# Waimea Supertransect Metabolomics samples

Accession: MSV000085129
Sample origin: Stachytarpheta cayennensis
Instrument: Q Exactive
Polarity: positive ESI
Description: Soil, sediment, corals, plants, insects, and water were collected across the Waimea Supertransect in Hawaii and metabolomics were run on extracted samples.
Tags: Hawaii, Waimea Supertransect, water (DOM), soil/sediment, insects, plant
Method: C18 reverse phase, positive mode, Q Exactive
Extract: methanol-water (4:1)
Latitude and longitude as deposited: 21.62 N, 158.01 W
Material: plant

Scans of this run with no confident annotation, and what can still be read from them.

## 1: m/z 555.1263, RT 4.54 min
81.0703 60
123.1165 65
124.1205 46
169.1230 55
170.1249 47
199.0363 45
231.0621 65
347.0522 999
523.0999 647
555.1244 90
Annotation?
Losses from the precursor: CH4O to 523.0999. By mass alone: 169.1230 C10H17O2+, 123.1165 C9H15+, 81.0703 C6H9+.

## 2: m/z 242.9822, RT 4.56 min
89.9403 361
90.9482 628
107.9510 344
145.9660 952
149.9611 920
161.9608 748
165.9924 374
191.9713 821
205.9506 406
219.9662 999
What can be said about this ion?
Reads as inorganic or metal-containing ion. Confidence 0.80.

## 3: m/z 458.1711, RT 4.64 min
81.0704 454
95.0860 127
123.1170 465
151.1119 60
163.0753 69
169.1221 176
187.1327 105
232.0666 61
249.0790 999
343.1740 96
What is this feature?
By mass alone: 169.1221 C10H17O2+, 151.1119 C10H15O+, 123.1170 C9H15+, 95.0860 C7H11+, 81.0704 C6H9+.

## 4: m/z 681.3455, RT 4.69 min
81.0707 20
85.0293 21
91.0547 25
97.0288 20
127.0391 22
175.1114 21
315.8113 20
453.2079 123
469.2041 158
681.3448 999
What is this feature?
Tentative composition C33H54NaO13+. Confidence 0.55.
Fragment ions: 81.0707 = C6H9+; 85.0293 = C4H5O2+; 91.0547 = C7H7+; 97.0288 = C5H5O2+; 127.0391 = C6H7O3+; 175.1114 = C12H15O+; 469.2041 = C21H34NaO10+; 681.3448 = C33H54NaO13+ (precursor)

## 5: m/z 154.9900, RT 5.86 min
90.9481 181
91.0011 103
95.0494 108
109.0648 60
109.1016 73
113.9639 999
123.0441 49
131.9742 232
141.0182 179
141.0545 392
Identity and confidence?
Reads as iron adduct ion (FeC4H7N2O+). Confidence 0.86.

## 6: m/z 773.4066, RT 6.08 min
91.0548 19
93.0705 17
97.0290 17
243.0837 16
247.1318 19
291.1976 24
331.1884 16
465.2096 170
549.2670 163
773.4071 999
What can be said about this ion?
Tentative composition C40H62NaO13+. Confidence 0.56.
Fragment ions: 91.0548 = C7H7+; 93.0705 = C7H9+; 97.0290 = C5H5O2+; 243.0837 = C9H16NaO6+; 331.1884 = C18H28NaO4+; 465.2096 = C22H34NaO9+; 549.2670 = C27H42NaO10+; 773.4071 = C40H62NaO13+ (precursor)

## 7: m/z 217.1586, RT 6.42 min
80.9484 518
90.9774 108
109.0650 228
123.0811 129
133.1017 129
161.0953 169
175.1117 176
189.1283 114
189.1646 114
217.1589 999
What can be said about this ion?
The ion is C15H21O+. Confidence 1.00.
Fragment ions: 109.0650 = C7H9O+; 123.0811 = C8H11O+ loss of C7H10; 133.1017 = C10H13+ loss of C5H8O; 161.0953 = C11H13O+ loss of C4H8; 175.1117 = C12H15O+ loss of C3H6; 189.1283 = C13H17O+ loss of C2H4; 189.1646 = C14H21+ loss of CO; 217.1589 = C15H21O+ (precursor)

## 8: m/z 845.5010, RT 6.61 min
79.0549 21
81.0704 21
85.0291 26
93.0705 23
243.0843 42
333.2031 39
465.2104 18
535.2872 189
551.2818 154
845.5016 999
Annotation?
Likely formula C45H74O13 ([M+Na]+, ion C45H74NaO13+). Confidence 0.71.
Fragment ions: 79.0549 = C6H7+; 81.0704 = C6H9+; 85.0291 = C4H5O2+; 93.0705 = C7H9+; 243.0843 = C9H16NaO6+; 333.2031 = C18H30NaO4+; 465.2104 = C22H34NaO9+; 535.2872 = C27H44NaO9+; 551.2818 = C27H44NaO10+; 845.5016 = C45H74NaO13+ (precursor)
